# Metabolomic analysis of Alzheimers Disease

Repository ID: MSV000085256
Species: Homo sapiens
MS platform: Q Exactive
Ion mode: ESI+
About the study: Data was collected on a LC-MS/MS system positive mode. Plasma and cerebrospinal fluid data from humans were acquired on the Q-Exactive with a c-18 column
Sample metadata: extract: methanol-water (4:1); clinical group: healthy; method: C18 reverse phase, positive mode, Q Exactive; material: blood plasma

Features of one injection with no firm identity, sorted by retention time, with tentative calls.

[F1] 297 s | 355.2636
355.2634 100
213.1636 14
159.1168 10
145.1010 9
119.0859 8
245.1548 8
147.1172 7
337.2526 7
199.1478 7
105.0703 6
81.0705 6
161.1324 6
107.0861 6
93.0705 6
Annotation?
The ion is C24H35O2+. Likely class: Steroids and steroid derivatives. Estimated probability 1.00.

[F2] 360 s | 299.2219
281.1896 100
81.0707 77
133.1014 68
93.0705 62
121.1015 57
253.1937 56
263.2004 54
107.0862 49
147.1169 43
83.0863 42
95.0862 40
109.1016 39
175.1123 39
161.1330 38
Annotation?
The ion is C17H31O4+. Estimated probability 0.97.

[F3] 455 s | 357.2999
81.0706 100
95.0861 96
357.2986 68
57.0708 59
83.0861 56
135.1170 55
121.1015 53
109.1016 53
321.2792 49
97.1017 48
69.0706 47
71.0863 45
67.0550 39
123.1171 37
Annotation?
Precursor loses 2 H2O to 321.2792. Small ions: 135.1170 C10H15+, 121.1015 C9H13+, 109.1016 C8H13+, 97.1017 C7H13+, 95.0861 C7H11+, 83.0861 C6H11+, 81.0706 C6H9+, 69.0706 C5H9+.

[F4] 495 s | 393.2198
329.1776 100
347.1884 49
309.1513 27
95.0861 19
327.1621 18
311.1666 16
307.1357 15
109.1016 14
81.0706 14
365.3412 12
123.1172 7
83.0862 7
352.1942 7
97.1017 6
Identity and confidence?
Small ions: 123.1172 C9H15+, 109.1016 C8H13+, 97.1017 C7H13+, 95.0861 C7H11+, 83.0862 C6H11+, 81.0706 C6H9+.

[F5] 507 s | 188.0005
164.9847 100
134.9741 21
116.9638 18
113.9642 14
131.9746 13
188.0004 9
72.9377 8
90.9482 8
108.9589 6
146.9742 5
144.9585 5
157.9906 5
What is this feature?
Reads as inorganic or metal-containing ion. Estimated probability 0.80.
